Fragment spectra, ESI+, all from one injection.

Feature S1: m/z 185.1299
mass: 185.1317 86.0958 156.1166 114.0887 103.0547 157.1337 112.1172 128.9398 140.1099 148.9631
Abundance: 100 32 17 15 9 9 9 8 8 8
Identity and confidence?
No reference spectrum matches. No formula scored well. Mass differences fit CH3NO to 140.1099. Retention 120 s.

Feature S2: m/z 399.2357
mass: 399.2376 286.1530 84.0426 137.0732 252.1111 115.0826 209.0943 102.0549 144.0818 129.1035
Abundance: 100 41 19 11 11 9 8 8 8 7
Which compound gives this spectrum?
C17H31N6O5+; most likely C17H30N6O5 as [M+H]+. No structure assigned. This scan alone may not settle the call. Retention 119 s.
Annotated peaks: m/z 102.0549 C4H8NO2+ | m/z 129.1035 C6H13N2O+ | m/z 144.0818 C10H10N+ | m/z 209.0943 C13H11N3+• | m/z 399.2376 C17H31N6O5+ (precursor)

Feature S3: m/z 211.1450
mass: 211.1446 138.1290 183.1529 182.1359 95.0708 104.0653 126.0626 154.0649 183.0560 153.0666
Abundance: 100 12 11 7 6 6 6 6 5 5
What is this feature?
Composition C11H19N2O2+; not identified further. This scan alone may not settle the call. Retention 98 s.

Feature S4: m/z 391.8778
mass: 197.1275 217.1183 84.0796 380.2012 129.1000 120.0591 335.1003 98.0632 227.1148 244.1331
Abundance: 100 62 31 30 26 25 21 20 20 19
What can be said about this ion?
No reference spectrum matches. No formula scored well. Retention 97 s.

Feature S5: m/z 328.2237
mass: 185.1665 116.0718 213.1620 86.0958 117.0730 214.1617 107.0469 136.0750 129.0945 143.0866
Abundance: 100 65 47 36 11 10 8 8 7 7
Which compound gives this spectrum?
Tentatively Ile-Val-Pro, CCC(C)C(N)C(=O)NC(C(=O)N1CCCC1C(=O)O)C(C)C or a related isomer (C16H29N3O4, [M+H]+). Retention 118 s.
Annotated peaks: m/z 86.0958 C5H12N+ | m/z 116.0718 C5H10NO2+ | m/z 136.0750 C8H10NO+ | m/z 143.0866 C11H11+ | m/z 185.1665 C10H21N2O+
Candidates for C16H29N3O4 [M+H]+, with the chance of each: 0.29 Val-Leu-Pro, CC(C)CC(NC(=O)C(N)C(C)C)C(=O)N1CCCC1C(=O)O | 0.14 Val-Ile-Pro, CCC(C)C(NC(=O)C(N)C(C)C)C(=O)N1CCCC1C(=O)O | 0.06 Ile-Val-Pro, CCC(C)C(N)C(=O)NC(C(=O)N1CCCC1C(=O)O)C(C)C | 0.05 Leu-Val-Pro, CC(C)CC(N)C(=O)NC(C(=O)N1CCCC1C(=O)O)C(C)C | 0.46 something else

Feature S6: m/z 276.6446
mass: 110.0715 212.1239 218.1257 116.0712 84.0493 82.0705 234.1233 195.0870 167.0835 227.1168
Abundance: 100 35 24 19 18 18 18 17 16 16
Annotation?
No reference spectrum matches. No formula scored well. Retention 97 s.

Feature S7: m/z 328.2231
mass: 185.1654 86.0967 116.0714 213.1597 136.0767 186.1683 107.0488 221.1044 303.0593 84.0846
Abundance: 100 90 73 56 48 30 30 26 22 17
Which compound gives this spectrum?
C16H30N3O4+; most likely C16H29N3O4 as [M+H]+. No structure assigned. Class: Carboxylic acids and derivatives. Retention 118 s.
Annotated peaks: m/z 86.0967 C5H12N+ | m/z 107.0488 C7H7O+ | m/z 116.0714 C5H10NO2+ | m/z 136.0767 C8H10NO+ | m/z 185.1654 C10H21N2O+ | m/z 213.1597 C11H21N2O2+
Candidates for C16H29N3O4 [M+H]+, with the chance of each: 0.16 Leu-Val-Pro, CC(C)CC(N)C(=O)NC(C(=O)N1CCCC1C(=O)O)C(C)C | 0.14 Ile-Val-Pro, CCC(C)C(N)C(=O)NC(C(=O)N1CCCC1C(=O)O)C(C)C | 0.11 Val-Leu-Pro, CC(C)CC(NC(=O)C(N)C(C)C)C(=O)N1CCCC1C(=O)O | 0.09 Val-Ile-Pro, CCC(C)C(NC(=O)C(N)C(C)C)C(=O)N1CCCC1C(=O)O | 0.50 something else

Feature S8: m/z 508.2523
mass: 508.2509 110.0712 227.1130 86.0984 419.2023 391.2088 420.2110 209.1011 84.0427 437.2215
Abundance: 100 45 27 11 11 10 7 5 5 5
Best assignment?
C22H34N7O7+; most likely C22H33N7O7 as [M+H]+. No structure assigned. Retention 125 s.
Annotated peaks: m/z 110.0712 C5H8N3+ | m/z 391.2088 C18H27N6O4+ | m/z 419.2023 C19H27N6O5+ | m/z 508.2509 C22H34N7O7+ (precursor)
Candidates for C22H33N7O7 [M+H]+, with the chance of each: 0.12 CC(C)CC(NC(=O)CNC(=O)C1CCC(=O)N1)C(=O)NC(Cc1cnc[nH]1)C(=O)NC(C)C(=O)O (in silico) | 0.07 CCC(C)C(NC(=O)CNC(=O)C1CCC(=O)N1)C(=O)NC(Cc1cnc[nH]1)C(=O)NC(C)C(=O)O (in silico) | 0.81 something else

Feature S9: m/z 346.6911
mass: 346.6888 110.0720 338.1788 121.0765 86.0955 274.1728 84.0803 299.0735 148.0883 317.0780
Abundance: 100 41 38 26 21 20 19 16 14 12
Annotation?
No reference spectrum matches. No formula scored well. Small ions: 86.0955 C5H12N+, 84.0803 C5H10N+. Possible markers: 86.0955 (leucine or isoleucine immonium), 84.0803 (lysine or pipecolate immonium). Retention 96 s.

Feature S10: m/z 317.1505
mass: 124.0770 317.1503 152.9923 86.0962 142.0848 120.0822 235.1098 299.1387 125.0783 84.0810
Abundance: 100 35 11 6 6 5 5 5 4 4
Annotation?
C17H21N2O4+; most likely C17H20N2O4 as [M+H]+. No structure assigned. Retention 124 s.
Annotated peaks: m/z 86.0962 C5H12N+ | m/z 124.0770 C7H10NO+ | m/z 235.1098 C12H15N2O3+ | m/z 299.1387 C17H19N2O3+ | m/z 317.1503 C17H21N2O4+ (precursor)

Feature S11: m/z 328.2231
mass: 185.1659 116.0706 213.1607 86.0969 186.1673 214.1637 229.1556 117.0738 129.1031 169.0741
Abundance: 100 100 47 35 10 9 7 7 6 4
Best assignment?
Tentatively Ile-Val-Pro, CCC(C)C(N)C(=O)NC(C(=O)N1CCCC1C(=O)O)C(C)C or a related isomer (C16H29N3O4, [M+H]+). Retention 121 s.
Annotated peaks: m/z 86.0969 C5H12N+ | m/z 116.0706 C5H10NO2+ | m/z 129.1031 C6H13N2O+ | m/z 185.1659 C10H21N2O+ | m/z 213.1607 C11H21N2O2+ | m/z 229.1556 C11H21N2O3+
Candidates for C16H29N3O4 [M+H]+, with the chance of each: 0.29 Val-Leu-Pro, CC(C)CC(NC(=O)C(N)C(C)C)C(=O)N1CCCC1C(=O)O | 0.14 Val-Ile-Pro, CCC(C)C(NC(=O)C(N)C(C)C)C(=O)N1CCCC1C(=O)O | 0.06 Ile-Val-Pro, CCC(C)C(N)C(=O)NC(C(=O)N1CCCC1C(=O)O)C(C)C | 0.05 Leu-Val-Pro, CC(C)CC(N)C(=O)NC(C(=O)N1CCCC1C(=O)O)C(C)C | 0.46 something else

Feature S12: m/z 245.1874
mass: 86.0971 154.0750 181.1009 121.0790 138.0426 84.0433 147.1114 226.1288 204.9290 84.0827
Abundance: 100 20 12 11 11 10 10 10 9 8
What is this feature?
C12H25N2O3+; most likely C12H24N2O3 as [M+H]+. No structure assigned. Class: Carboxylic acids and derivatives. This scan alone may not settle the call. Retention 124 s.
Annotated peaks: m/z 84.0433 C4H6NO+ | m/z 86.0971 C5H12N+
Candidates for C12H24N2O3 [M+H]+, with the chance of each: 0.13 Leucylleucine, CC(C)CC(N)C(=O)NC(CC(C)C)C(=O)O | 0.04 H-Leu-Ile-OH, CCC(C)C(NC(=O)C(N)CC(C)C)C(=O)O | 0.03 H-Ile-Leu-OH, CCC(C)C(N)C(=O)NC(CC(C)C)C(=O)O | 0.80 something else

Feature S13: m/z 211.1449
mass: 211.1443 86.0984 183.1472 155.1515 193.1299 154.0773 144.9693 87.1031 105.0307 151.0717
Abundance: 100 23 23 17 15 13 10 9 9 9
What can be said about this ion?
Composition C11H19N2O2+; not identified further. This scan alone may not settle the call. Retention 100 s.

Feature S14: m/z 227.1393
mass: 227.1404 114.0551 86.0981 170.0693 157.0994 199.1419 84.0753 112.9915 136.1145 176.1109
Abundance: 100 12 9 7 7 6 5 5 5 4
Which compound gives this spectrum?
Ion formula probably C11H19N2O3+. Retention 102 s.

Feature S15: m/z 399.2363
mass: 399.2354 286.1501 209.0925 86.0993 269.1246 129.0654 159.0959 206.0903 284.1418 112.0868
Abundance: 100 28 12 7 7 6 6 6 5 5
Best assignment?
C17H31N6O5+; most likely C17H30N6O5 as [M+H]+. No structure assigned. This scan alone may not settle the call. Retention 118 s.
Annotated peaks: m/z 112.0868 C5H10N3+ | m/z 129.0654 C5H9N2O2+ | m/z 209.0925 C10H13N2O3+ | m/z 269.1246 C11H17N4O4+ | m/z 284.1418 C16H18N3O2+ | m/z 286.1501 C11H20N5O4+ | m/z 399.2354 C17H31N6O5+ (precursor)

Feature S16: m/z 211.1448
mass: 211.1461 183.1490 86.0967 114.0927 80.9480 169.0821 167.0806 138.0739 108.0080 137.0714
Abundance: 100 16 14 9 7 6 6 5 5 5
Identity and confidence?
C11H19N2O2+; most likely C11H18N2O2 as [M+H]+. No structure assigned. Retention 99 s.

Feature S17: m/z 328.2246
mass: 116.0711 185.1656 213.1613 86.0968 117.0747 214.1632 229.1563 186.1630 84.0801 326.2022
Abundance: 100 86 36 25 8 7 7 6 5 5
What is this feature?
Tentatively Ile-Val-Pro, CCC(C)C(N)C(=O)NC(C(=O)N1CCCC1C(=O)O)C(C)C or a related isomer (C16H29N3O4, [M+H]+). Class: Carboxylic acids and derivatives. Retention 119 s.
Annotated peaks: m/z 84.0801 C5H10N+ | m/z 86.0968 C5H12N+ | m/z 116.0711 C5H10NO2+ | m/z 185.1656 C10H21N2O+ | m/z 213.1613 C11H21N2O2+ | m/z 229.1563 C11H21N2O3+
Candidates for C16H29N3O4 [M+H]+, with the chance of each: 0.29 Val-Leu-Pro, CC(C)CC(NC(=O)C(N)C(C)C)C(=O)N1CCCC1C(=O)O | 0.14 Val-Ile-Pro, CCC(C)C(NC(=O)C(N)C(C)C)C(=O)N1CCCC1C(=O)O | 0.06 Ile-Val-Pro, CCC(C)C(N)C(=O)NC(C(=O)N1CCCC1C(=O)O)C(C)C | 0.05 Leu-Val-Pro, CC(C)CC(N)C(=O)NC(C(=O)N1CCCC1C(=O)O)C(C)C | 0.46 something else

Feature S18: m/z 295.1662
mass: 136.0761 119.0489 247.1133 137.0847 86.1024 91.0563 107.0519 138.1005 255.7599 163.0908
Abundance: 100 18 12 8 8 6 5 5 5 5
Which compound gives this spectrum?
Likely H-Tyr-Ile-OH, CCC(C)C(NC(=O)C(N)Cc1ccc(O)cc1)C(=O)O or a close isomer (C15H22N2O4, [M+H]+). Retention 106 s.
Annotated peaks: m/z 119.0489 C8H7O+ | m/z 136.0761 C8H10NO+
Candidates for C15H22N2O4 [M+H]+, with the chance of each: 0.34 H-Tyr-Ile-OH, CCC(C)C(NC(=O)C(N)Cc1ccc(O)cc1)C(=O)O | 0.19 H-Tyr-Leu-OH, CC(C)CC(NC(=O)C(N)Cc1ccc(O)cc1)C(=O)O | 0.04 H-Leu-Tyr-OH, CC(C)CC(N)C(=O)NC(Cc1ccc(O)cc1)C(=O)O | 0.43 something else

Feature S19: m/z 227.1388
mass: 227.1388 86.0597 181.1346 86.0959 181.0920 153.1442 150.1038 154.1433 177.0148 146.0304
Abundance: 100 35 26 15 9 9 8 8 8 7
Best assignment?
C11H19N2O3+; most likely C11H18N2O3 as [M+H]+. No structure assigned. Retention 121 s.

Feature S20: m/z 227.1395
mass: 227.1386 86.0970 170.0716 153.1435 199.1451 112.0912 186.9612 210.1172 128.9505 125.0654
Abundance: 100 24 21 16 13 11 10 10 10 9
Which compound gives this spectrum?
Ion formula probably C11H19N2O3+. Retention 100 s.

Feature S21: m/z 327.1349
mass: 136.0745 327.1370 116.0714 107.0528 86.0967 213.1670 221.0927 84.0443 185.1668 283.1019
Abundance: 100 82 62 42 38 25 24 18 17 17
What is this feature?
C18H19N2O4+; most likely C18H18N2O4 as [M+H]+. No structure assigned. This scan alone may not settle the call. Retention 116 s.
Annotated peaks: m/z 84.0443 C4H6NO+ | m/z 86.0967 C5H12N+ | m/z 116.0714 C5H10NO2+ | m/z 221.0927 C11H13N2O3+ | m/z 327.1370 C18H19N2O4+ (precursor)
Candidates for C18H18N2O4 [M+H]+, with the chance of each: 0.39 O=C1NC(Cc2ccc(O)cc2)C(=O)NC1Cc1ccc(O)cc1 | 0.61 something else

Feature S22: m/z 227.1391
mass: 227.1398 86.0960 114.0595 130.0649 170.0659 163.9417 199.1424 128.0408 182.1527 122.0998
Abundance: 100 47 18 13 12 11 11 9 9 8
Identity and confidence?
C11H19N2O3+; most likely C11H18N2O3 as [M+H]+. No structure assigned. Retention 103 s.

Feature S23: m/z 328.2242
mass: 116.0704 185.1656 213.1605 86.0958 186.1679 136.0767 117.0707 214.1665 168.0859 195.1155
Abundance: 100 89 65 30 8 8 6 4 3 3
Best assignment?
Tentatively Ile-Val-Pro, CCC(C)C(N)C(=O)NC(C(=O)N1CCCC1C(=O)O)C(C)C or a related isomer (C16H29N3O4, [M+H]+). Retention 120 s.
Annotated peaks: m/z 86.0958 C5H12N+ | m/z 116.0704 C5H10NO2+ | m/z 117.0707 C9H9+ | m/z 136.0767 C8H10NO+ | m/z 185.1656 C10H21N2O+ | m/z 213.1605 C11H21N2O2+
Candidates for C16H29N3O4 [M+H]+, with the chance of each: 0.29 Val-Leu-Pro, CC(C)CC(NC(=O)C(N)C(C)C)C(=O)N1CCCC1C(=O)O | 0.14 Val-Ile-Pro, CCC(C)C(NC(=O)C(N)C(C)C)C(=O)N1CCCC1C(=O)O | 0.06 Ile-Val-Pro, CCC(C)C(N)C(=O)NC(C(=O)N1CCCC1C(=O)O)C(C)C | 0.05 Leu-Val-Pro, CC(C)CC(N)C(=O)NC(C(=O)N1CCCC1C(=O)O)C(C)C | 0.46 something else

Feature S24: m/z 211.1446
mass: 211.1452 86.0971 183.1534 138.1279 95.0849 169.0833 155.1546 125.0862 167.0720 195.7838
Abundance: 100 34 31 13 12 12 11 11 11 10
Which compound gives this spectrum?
C11H19N2O2+; most likely C11H18N2O2 as [M+H]+. No structure assigned. Retention 98 s.

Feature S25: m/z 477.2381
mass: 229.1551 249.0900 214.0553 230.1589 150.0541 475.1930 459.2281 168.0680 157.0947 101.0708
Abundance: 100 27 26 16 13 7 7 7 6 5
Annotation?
C20H37N4O7S+; most likely C20H36N4O7S as [M+H]+. No structure assigned. Class: Polypeptides. Retention 104 s.
Annotated peaks: m/z 101.0708 C4H9N2O+ | m/z 229.1551 C11H21N2O3+ | m/z 459.2281 C20H35N4O6S+
Candidates for C20H36N4O7S [M+H]+, with the chance of each: 0.08 CCC(C)C(NC(=O)C1CCCN1C(=O)C(CCS(C)=O)NC(=O)C(N)C(C)O)C(=O)O (in silico) | 0.03 CC(C)CC(NC(=O)C1CCCN1C(=O)C(CCS(C)=O)NC(=O)C(N)C(C)O)C(=O)O (in silico) | 0.89 something else

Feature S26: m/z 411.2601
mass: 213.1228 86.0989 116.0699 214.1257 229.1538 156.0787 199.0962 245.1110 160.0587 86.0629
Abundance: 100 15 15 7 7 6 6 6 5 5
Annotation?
Ion formula probably C20H35N4O5+. Retention 105 s.
Annotated peaks: m/z 116.0699 C5H10NO2+ | m/z 199.0962 C10H15O4+ | m/z 213.1228 C10H17N2O3+ | m/z 229.1538 C11H21N2O3+
Candidates for C20H34N4O5 [M+H]+, with the chance of each: 0.21 CC(C)C(N)C(=O)NC(C(=O)N1CCCC1C(=O)N1CCCC1C(=O)O)C(C)C | 0.03 CCC1NC(=O)C(C(C)C)NC(=O)C2CC(O)CN2C(=O)C(CC(C)C)NC1=O (in silico) | 0.76 something else

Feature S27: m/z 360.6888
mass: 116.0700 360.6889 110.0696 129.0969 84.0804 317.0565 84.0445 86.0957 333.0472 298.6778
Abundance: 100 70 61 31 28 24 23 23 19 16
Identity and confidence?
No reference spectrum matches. No formula scored well. Small ions: 116.0700 C5H10NO2+, 86.0957 C5H12N+, 84.0804 C5H10N+, 84.0445 C4H6NO+. Possible markers: 86.0957 (leucine or isoleucine immonium), 84.0804 (lysine or pipecolate immonium), 84.0445 (glutamate or glutamine fragment). Retention 97 s.

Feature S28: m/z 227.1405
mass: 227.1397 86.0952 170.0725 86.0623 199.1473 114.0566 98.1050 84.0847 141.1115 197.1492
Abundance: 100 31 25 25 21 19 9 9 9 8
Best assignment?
Composition C11H19N2O3+; not identified further. This scan alone may not settle the call. Retention 101 s.

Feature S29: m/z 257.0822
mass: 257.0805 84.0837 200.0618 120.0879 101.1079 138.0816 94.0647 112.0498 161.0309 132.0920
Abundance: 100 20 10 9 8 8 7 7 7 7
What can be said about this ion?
Ion formula probably C10H18NaO4S+. Another ion of the same compound would help confirm this. Retention 119 s.

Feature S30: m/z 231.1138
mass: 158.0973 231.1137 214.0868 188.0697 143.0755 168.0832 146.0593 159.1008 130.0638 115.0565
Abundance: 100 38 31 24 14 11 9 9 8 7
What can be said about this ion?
[M+H]+ of C13H14N2O2, probably Tetrahydroharman-3-carboxylic acid, CC1NC(C(=O)O)Cc2c1[nH]c1ccccc21. This scan alone may not settle the call. Retention 102 s.
Annotated peaks: m/z 146.0593 C9H8NO+ | m/z 158.0973 C11H12N+ | m/z 188.0697 C11H10NO2+ | m/z 214.0868 C13H12NO2+ | m/z 231.1137 C13H15N2O2+ (precursor)
Candidates for C13H14N2O2 [M+H]+, with the chance of each: 0.80 Tetrahydroharman-3-carboxylic acid, CC1NC(C(=O)O)Cc2c1[nH]c1ccccc21 | 0.20 something else

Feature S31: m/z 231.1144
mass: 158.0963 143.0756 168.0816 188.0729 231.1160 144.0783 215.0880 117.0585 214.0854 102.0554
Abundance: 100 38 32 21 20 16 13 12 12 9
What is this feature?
[M+H]+ of C13H14N2O2, probably Tetrahydroharman-3-carboxylic acid, CC1NC(C(=O)O)Cc2c1[nH]c1ccccc21. Retention 101 s.
Annotated peaks: m/z 102.0554 C4H8NO2+ | m/z 117.0585 C8H7N+• | m/z 158.0963 C11H12N+ | m/z 168.0816 C12H10N+ | m/z 214.0854 C13H12NO2+
Candidates for C13H14N2O2 [M+H]+, with the chance of each: 0.82 Tetrahydroharman-3-carboxylic acid, CC1NC(C(=O)O)Cc2c1[nH]c1ccccc21 | 0.18 something else

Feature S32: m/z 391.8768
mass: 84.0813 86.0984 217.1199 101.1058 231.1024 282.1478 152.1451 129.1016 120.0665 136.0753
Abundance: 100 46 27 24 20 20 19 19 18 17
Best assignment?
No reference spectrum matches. No formula scored well. Small ions: 120.0665 C4H10NO3+, 84.0813 C5H10N+. Possible markers: 84.0813 (lysine or pipecolate immonium). Retention 98 s.

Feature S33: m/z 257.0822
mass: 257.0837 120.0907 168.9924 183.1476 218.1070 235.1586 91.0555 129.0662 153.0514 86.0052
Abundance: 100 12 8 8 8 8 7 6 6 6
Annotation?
Ion formula probably C10H18NaO4S+. Another ion of the same compound would help confirm this. Retention 117 s.

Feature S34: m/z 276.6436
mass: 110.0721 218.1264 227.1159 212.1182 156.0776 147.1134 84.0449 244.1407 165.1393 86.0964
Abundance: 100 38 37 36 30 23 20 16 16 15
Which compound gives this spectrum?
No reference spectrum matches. No formula scored well. Retention 97 s.

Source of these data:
Species named by the depositors: Homo sapiens
Instrument: maXis
Setting: anaerobic
Medium: reinforced clostridial medium
Extract: SPE, 100% methanol elution
Method: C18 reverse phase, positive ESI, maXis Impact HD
Material: culture supernatant
Strain: Fusobacterium nucleatum subsp. animalis F0419
Dataset: HMP cultures full set
